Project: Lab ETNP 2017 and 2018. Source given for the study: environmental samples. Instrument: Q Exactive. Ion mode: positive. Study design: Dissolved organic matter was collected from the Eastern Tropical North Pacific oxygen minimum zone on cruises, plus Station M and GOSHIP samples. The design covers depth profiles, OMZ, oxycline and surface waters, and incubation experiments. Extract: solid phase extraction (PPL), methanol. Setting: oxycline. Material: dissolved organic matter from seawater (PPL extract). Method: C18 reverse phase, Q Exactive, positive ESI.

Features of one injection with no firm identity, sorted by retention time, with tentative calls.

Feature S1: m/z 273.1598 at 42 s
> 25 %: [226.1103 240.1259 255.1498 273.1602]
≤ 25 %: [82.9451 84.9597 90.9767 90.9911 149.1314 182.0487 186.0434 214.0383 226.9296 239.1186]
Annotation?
Formula candidates: C16H21N2O2+ (50% of fragment height). If right, neutral C16H20N2O2, [M+H]+. Assuming C16H21N2O2+: main product ions: 255.1498 C16H19N2O+, 239.1186 C15H15N2O+. Neutral losses: H2O to 255.1498.

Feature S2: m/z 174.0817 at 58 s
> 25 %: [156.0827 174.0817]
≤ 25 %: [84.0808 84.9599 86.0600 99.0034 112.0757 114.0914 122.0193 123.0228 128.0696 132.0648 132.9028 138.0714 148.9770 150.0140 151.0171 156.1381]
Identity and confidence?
Tentative composition C6H14NaO4+. The selected precursor is its M+1 isotope peak.

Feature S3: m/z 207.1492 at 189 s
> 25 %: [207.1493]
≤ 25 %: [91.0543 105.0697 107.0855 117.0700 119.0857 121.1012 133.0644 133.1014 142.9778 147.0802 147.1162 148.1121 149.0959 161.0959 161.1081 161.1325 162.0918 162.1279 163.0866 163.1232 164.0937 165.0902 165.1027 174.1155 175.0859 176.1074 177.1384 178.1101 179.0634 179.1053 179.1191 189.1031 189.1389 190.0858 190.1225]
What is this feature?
Ion C12H19N2O+, likely [M+H]+ of C12H18N2O; structure open.
Chance of each structure for C12H18N2O [M+H]+: Agrocybenine, CC1=C2NC(C)(C)CC2=NC(C)(C)C1=O: 0.19; other: 0.81
Peak assignments: 207.1493 C12H19N2O+ precursor; 190.1225 C12H16NO+ loss of NH3; 189.1389 C12H17N2+ loss of H2O; 177.1384 C11H17N2+ loss of CH2O; 176.1074 C11H14NO+ loss of CH5N; 165.1027 C9H13N2O+ loss of C3H6; 163.1232 C10H15N2+ loss of C2H4O; 163.0866 C9H11N2O+ loss of C3H8; 162.1279 C11H16N+ loss of CH3NO; 162.0918 C10H12NO+ loss of C2H7N; 161.1081 C10H13N2+ loss of C2H6O; 161.0959 C11H13O+ loss of CH6N2; 149.0959 C10H13O+ loss of C2H6N2; 148.1121 C10H14N+ loss of C2H5NO; 147.1162 C11H15+ loss of CH4N2O; 147.0802 C10H11O+ loss of C2H8N2; 133.1014 C10H13+ loss of C2H6N2O; 133.0644 C9H9O+ loss of C3H10N2; 121.1012 C9H13+ loss of C3H6N2O; 119.0857 C9H11+ loss of C3H8N2O; 117.0700 C9H9+ loss of C3H10N2O; 107.0855 C8H11+; 105.0697 C8H9+; 91.0543 C7H7+
